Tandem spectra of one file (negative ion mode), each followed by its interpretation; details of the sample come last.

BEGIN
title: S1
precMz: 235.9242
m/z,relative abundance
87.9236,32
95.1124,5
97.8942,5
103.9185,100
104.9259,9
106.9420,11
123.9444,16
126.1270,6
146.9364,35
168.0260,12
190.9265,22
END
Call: Likely inorganic or metal-containing ion. Retention time: 14.1 min. CE 25.

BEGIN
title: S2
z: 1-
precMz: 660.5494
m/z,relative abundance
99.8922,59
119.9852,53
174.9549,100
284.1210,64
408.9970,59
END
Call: Likely inorganic or metal-containing ion. Retention time: 14.0 min. CE 25.

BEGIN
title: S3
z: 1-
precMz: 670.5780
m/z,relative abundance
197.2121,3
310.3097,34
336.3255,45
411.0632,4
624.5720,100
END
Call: Mass differences fit CH2O2 to 624.5720. Tentative formulas, best first: C40H80NO4S- (score 0.25, explains 86%). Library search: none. Retention time: 14.0 min. CE 25.

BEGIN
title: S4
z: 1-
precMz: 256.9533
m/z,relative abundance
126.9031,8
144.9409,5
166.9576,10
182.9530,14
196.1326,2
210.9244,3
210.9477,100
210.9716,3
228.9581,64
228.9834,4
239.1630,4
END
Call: Likely inorganic or metal-containing ion. Retention time: 14.0 min. CE 25.

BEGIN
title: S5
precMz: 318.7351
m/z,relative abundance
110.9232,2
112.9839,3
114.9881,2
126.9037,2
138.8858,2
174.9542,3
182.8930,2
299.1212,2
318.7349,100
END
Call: Likely inorganic or metal-containing ion. Retention time: 14.0 min. CE 25.

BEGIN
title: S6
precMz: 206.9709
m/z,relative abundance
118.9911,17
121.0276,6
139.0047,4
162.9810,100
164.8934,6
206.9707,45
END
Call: Likely inorganic or metal-containing ion. This scan alone may not settle the call. Retention time: 14.1 min. CE 25.

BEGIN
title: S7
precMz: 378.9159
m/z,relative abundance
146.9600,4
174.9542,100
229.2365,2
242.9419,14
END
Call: Likely inorganic or metal-containing ion. Retention time: 14.0 min. CE 25.

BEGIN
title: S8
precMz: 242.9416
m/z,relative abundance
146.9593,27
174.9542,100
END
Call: Likely inorganic or metal-containing ion. This scan alone may not settle the call. Retention time: 14.1 min. CE 25.

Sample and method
MS platform: Thermo Q Exactive Plus Orbitrap
Run type: pooled QC
Method: negative mode, reversed phase C18
Sample: chromatography: Reversed phase; ACQUITY UPLC CSH C18 (100 x 2.1mm,1.7um); material: Liver
Title: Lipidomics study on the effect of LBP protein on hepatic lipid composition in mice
